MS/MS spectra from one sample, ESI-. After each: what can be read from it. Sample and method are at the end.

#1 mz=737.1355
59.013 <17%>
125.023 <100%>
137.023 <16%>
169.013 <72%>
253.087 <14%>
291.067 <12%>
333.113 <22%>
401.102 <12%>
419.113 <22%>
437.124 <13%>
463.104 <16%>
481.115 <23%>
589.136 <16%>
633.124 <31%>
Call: The ion is C35H29O18-. Estimated probability 0.90. CE 27.5.
Assigned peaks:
- 169.013 = C7H5O5-
- 253.087 = C16H13O3-
- 291.067 = C18H11O4-
- 333.113 = C21H17O4-
- 401.102 = C24H17O6-
- 419.113 = C24H19O7-
- 437.124 = C24H21O8-
- 463.104 = C25H19O9-
- 481.115 = C25H21O10-
- 589.136 = C31H25O12- loss of C4H4O6
- 633.124 = C32H25O14- loss of C3H4O4

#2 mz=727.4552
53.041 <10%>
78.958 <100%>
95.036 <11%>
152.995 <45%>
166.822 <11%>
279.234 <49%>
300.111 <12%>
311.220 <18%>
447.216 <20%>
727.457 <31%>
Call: The ion is C39H68O10P-. CE 27.5.

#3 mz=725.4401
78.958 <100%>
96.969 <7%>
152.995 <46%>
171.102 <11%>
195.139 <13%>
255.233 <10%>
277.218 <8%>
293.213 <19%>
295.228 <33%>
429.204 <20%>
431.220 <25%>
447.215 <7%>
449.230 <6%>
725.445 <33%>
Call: The ion is C39H66O10P-. Estimated probability 0.99. CE 27.5.
Assigned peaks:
- 96.969 = H2O4P-
- 152.995 = C3H6O5P-
- 195.139 = C12H19O2-
- 255.233 = C16H31O2-
- 277.218 = C18H29O2-
- 293.213 = C18H29O3-
- 295.228 = C18H31O3-
- 429.204 = C21H34O7P-
- 431.220 = C21H36O7P-
- 447.215 = C21H36O8P-
- 449.230 = C21H38O8P-
- 725.445 = C39H66O10P- precursor

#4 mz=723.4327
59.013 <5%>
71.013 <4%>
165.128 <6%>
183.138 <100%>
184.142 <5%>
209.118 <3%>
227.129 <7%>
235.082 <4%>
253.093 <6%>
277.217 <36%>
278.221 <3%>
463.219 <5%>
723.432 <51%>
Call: Ion formula probably C39H63O12-. Estimated probability 0.50. CE 27.5.
Assigned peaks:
- 165.128 = C11H17O-
- 183.138 = C11H19O2-
- 227.129 = C12H19O4-
- 253.093 = C9H17O8-
- 277.217 = C18H29O2-
- 463.219 = C21H35O11-
- 723.432 = C39H63O12- precursor

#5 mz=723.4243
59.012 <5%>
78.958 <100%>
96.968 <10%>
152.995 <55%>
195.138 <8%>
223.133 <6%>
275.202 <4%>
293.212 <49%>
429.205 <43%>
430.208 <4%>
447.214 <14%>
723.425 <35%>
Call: The ion is C39H64O10P-. CE 27.5.

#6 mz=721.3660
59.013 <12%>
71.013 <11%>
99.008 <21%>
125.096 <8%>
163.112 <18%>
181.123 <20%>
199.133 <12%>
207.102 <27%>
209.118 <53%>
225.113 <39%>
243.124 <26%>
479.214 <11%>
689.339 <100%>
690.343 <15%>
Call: C34H57O16-; most likely C34H58O16 as [M-H]-. No structure assigned. Estimated probability 0.80. CE 27.5.
Assigned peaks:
- 181.123 = C11H17O2-
- 199.133 = C11H19O3-
- 207.102 = C12H15O3-
- 209.118 = C12H17O3-
- 225.113 = C12H17O4-
- 243.124 = C12H19O5-
- 479.214 = C21H35O12-
- 689.339 = C33H53O15- loss of CH4O

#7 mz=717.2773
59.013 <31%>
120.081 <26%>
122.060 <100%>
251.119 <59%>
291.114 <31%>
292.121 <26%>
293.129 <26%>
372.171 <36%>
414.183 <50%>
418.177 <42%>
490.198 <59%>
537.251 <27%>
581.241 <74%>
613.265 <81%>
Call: Formula candidates: C37H41N4O11- 0.30. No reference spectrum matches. CE 27.5.

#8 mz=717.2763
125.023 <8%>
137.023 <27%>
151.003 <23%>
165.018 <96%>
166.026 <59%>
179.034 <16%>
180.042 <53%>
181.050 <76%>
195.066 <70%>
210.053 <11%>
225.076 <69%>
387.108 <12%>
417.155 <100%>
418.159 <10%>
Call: C36H45O15-; most likely C36H46O15 as [M-H]-. No structure assigned. Estimated probability 0.85. CE 27.5.
Assigned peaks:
- 165.018 = C8H5O4-
- 166.026 = C8H6O4-•
- 179.034 = C9H7O4-
- 180.042 = C9H8O4-•
- 181.050 = C9H9O4-
- 195.066 = C10H11O4-
- 210.053 = C10H10O5-•
- 225.076 = C11H13O5-
- 387.108 = C20H19O8-
- 417.155 = C22H25O8-

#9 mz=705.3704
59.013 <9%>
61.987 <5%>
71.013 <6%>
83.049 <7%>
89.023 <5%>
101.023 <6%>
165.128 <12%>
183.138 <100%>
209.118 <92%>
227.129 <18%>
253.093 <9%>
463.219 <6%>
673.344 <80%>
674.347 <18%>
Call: C34H57O15-; most likely C34H58O15 as [M-H]-. No structure assigned. Estimated probability 0.81. CE 27.5.
Assigned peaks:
- 165.128 = C11H17O-
- 183.138 = C11H19O2-
- 209.118 = C12H17O3-
- 227.129 = C12H19O4-
- 253.093 = C9H17O8-
- 463.219 = C21H35O11-
- 673.344 = C33H53O14- loss of CH4O

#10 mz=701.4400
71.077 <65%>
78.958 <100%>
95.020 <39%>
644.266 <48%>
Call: Ion formula probably C37H66O10P-. Some main peaks are unassigned, so the spectrum may be mixed. CE 27.5.

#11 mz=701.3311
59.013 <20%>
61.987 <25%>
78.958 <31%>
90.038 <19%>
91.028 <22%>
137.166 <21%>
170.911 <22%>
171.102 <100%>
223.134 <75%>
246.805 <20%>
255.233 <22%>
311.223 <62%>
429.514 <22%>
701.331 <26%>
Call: Fragments with one fitting formula: 171.102 C9H15O3-. No confident formula. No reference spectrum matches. CE 27.5.

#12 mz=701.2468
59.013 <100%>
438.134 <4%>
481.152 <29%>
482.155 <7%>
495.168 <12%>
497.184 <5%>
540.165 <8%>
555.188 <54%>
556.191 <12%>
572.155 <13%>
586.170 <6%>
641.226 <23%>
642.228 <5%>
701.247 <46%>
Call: Precursor loses C2H4O2 to 641.226, C6H10O4 to 555.188. Formula candidates: C34H39F2N4O8S- 0.62. The first would be C34H40F2N4O8S as [M-H]-. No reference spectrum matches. CE 27.5.

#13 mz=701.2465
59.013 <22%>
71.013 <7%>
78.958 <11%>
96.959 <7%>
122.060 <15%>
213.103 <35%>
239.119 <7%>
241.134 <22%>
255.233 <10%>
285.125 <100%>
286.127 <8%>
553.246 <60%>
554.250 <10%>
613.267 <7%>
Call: Formula candidates: C33H38FN4O12- 0.81. The first would be C33H39FN4O12 as [M-H]-. If C33H38FN4O12-: main product ions: 613.267 C31H38FN4O8-, 285.125 C16H17N2O3-, 241.134 C15H17N2O-, 239.119 C15H15N2O-, 213.103 C13H13N2O-. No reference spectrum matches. CE 27.5.

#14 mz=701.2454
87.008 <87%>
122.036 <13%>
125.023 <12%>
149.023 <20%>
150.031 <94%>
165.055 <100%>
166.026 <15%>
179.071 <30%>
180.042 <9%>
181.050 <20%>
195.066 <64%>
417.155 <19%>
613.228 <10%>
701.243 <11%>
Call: Fragments with one fitting formula: 166.026 C6H4N3O3-, 150.031 C6H4N3O2-, 122.036 C5H4N3O-. No confident formula. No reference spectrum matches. CE 27.5.

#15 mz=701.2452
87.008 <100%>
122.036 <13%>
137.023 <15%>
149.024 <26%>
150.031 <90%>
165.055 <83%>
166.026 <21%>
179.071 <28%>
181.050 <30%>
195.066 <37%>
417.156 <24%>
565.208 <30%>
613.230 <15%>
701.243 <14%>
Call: Fragments with one fitting formula: 166.026 C6H4N3O3-, 150.031 C6H4N3O2-, 122.036 C5H4N3O-. No confident formula. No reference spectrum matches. CE 27.5.

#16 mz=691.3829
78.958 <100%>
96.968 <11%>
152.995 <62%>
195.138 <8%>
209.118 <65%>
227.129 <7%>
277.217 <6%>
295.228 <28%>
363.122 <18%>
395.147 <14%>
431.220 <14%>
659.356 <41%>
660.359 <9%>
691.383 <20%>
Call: The ion is C34H60O12P-. Estimated probability 0.99. CE 27.5.
Assigned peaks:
- 152.995 = C3H6O5P-
- 195.138 = C12H19O2-
- 209.118 = C12H17O3-
- 227.129 = C12H19O4-
- 277.217 = C18H29O2-
- 295.228 = C18H31O3-
- 363.122 = C15H24O8P-
- 395.147 = C16H28O9P-
- 431.220 = C21H36O7P-
- 659.356 = C33H56O11P- loss of CH4O
- 691.383 = C34H60O12P- precursor

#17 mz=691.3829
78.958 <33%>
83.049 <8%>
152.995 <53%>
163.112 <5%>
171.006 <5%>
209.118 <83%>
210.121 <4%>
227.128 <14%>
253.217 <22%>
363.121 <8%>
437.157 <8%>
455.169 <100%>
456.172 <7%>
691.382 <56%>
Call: Ion formula probably C34H60O12P-. CE 27.5.
Assigned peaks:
- 171.006 = C3H8O6P-
- 209.118 = C12H17O3-
- 227.128 = C12H19O4-
- 253.217 = C16H29O2-
- 363.121 = C15H24O8P-
- 437.157 = C18H30O10P-
- 455.169 = C18H32O11P-
- 691.382 = C34H60O12P- precursor

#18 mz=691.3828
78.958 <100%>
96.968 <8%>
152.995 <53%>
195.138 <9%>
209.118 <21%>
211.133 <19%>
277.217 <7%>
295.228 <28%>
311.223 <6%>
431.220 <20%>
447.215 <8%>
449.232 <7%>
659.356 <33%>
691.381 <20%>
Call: The ion is C34H60O12P-. Likely class: Glycerophospholipids. Estimated probability 0.99. CE 27.5.
Assigned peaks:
- 152.995 = C3H6O5P-
- 195.138 = C12H19O2-
- 209.118 = C12H17O3-
- 211.133 = C12H19O3-
- 277.217 = C18H29O2-
- 295.228 = C18H31O3-
- 311.223 = C18H31O4-
- 431.220 = C21H36O7P-
- 447.215 = C21H36O8P-
- 449.232 = C21H38O8P-
- 659.356 = C33H56O11P- loss of CH4O
- 691.381 = C34H60O12P- precursor

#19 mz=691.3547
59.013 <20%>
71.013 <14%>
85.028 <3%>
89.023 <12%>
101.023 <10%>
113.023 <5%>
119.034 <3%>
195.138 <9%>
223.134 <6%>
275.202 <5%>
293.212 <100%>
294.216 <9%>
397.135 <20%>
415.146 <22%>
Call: Ion formula probably C33H55O15-. Estimated probability 0.80. CE 27.5.
Assigned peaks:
- 195.138 = C12H19O2-
- 223.134 = C13H19O3-
- 275.202 = C18H27O2-
- 293.212 = C18H29O3-
- 397.135 = C15H25O12-
- 415.146 = C15H27O13-

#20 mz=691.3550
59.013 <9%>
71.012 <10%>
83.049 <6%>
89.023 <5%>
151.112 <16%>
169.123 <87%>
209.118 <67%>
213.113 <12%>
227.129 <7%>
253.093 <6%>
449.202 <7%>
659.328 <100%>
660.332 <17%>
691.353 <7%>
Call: Tentatively the lipid MGDG 24:3;O5 (C33H56O15, [M-H]-). Estimated probability 0.56. CE 27.5.
Assigned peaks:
- 151.112 = C10H15O-
- 169.123 = C10H17O2-
- 209.118 = C12H17O3-
- 213.113 = C11H17O4-
- 227.129 = C12H19O4-
- 253.093 = C9H17O8-
- 449.202 = C20H33O11-
- 659.328 = C32H51O14- loss of CH4O
- 691.353 = C33H55O15- precursor

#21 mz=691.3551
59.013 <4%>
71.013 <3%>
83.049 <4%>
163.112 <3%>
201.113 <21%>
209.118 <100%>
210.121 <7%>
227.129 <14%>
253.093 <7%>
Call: Ion formula probably C33H55O15-. Estimated probability 0.51. CE 27.5.
Assigned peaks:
- 201.113 = C10H17O4-
- 209.118 = C12H17O3-
- 227.129 = C12H19O4-
- 253.093 = C9H17O8-

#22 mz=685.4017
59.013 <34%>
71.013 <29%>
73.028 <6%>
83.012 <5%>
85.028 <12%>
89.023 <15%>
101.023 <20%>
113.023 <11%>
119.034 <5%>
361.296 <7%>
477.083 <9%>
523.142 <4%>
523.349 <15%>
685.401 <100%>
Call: Precursor loses C6H10O5 to 523.349, C12H20O10 to 361.296. No confident formula. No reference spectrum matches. CE 27.5.

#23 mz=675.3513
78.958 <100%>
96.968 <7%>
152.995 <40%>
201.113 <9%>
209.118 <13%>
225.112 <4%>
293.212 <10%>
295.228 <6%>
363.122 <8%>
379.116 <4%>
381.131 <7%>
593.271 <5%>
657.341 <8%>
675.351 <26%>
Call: The ion is C33H56O12P-. CE 27.5.

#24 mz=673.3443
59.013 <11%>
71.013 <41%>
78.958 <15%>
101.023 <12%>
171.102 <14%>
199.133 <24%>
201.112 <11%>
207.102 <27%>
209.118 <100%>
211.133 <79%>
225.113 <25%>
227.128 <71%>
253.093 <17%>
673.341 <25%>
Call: Tentatively the lipid MGDG 24:4;O4 (C33H54O14, [M-H]-). Estimated probability 0.51. CE 27.5.
Assigned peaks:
- 171.102 = C9H15O3-
- 199.133 = C11H19O3-
- 207.102 = C12H15O3-
- 209.118 = C12H17O3-
- 211.133 = C12H19O3-
- 225.113 = C12H17O4-
- 227.128 = C12H19O4-
- 253.093 = C9H17O8-
- 673.341 = C33H53O14- precursor

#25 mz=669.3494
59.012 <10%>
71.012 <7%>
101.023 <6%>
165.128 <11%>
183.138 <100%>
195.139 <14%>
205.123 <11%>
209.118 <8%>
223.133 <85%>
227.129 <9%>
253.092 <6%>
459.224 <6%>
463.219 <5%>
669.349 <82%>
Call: Tentatively the lipid MGDG 25:5;O3 (C34H54O13, [M-H]-). Estimated probability 0.51. CE 27.5.
Assigned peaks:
- 165.128 = C11H17O-
- 183.138 = C11H19O2-
- 195.139 = C12H19O2-
- 205.123 = C13H17O2-
- 209.118 = C12H17O3-
- 223.133 = C13H19O3-
- 227.129 = C12H19O4-
- 253.092 = C9H17O8-
- 459.224 = C22H35O10-
- 463.219 = C21H35O11-
- 669.349 = C34H53O13- precursor

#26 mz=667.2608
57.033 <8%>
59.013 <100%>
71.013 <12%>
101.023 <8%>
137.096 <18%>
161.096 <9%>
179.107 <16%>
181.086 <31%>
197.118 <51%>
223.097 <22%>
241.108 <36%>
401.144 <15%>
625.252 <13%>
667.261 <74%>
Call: C32H43O15-; most likely C32H44O15 as [M-H]-. No structure assigned. Estimated probability 0.94. CE 27.5.
Assigned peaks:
- 161.096 = C11H13O-
- 179.107 = C11H15O2-
- 181.086 = C10H13O3-
- 197.118 = C11H17O3-
- 223.097 = C12H15O4-
- 241.108 = C12H17O5-
- 625.252 = C30H41O14- loss of C2H2O
- 667.261 = C32H43O15- precursor

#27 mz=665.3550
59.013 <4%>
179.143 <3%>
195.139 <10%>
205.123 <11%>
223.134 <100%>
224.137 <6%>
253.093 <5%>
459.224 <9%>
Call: Ion formula probably C35H53O12-. Estimated probability 0.51. CE 27.5.
Assigned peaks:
- 195.139 = C12H19O2-
- 205.123 = C13H17O2-
- 223.134 = C13H19O3-
- 253.093 = C9H17O8-
- 459.224 = C22H35O10-

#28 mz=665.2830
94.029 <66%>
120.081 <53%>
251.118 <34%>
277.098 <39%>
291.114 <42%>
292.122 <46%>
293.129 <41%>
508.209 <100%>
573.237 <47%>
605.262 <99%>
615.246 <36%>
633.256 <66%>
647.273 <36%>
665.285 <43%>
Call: Precursor loses H2O to 647.273, CH4O to 633.256, C2H4O2 to 605.262. Formula candidates: C34H41N4O10- 0.30. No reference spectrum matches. CE 27.5.

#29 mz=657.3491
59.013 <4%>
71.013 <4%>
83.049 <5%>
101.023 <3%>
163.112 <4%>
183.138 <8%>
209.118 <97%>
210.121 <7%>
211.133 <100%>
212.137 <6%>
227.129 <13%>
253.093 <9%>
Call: C33H53O13-; most likely C33H54O13 as [M-H]-. No structure assigned. Estimated probability 0.73. CE 27.5.
Assigned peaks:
- 183.138 = C11H19O2-
- 209.118 = C12H17O3-
- 211.133 = C12H19O3-
- 227.129 = C12H19O4-
- 253.093 = C9H17O8-

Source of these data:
Study organism: Indigofera bungeana
Acquired on: Q Exactive
Study: Reference metabolome of Indigofera bungeana, several tissues, redundant spectra removed
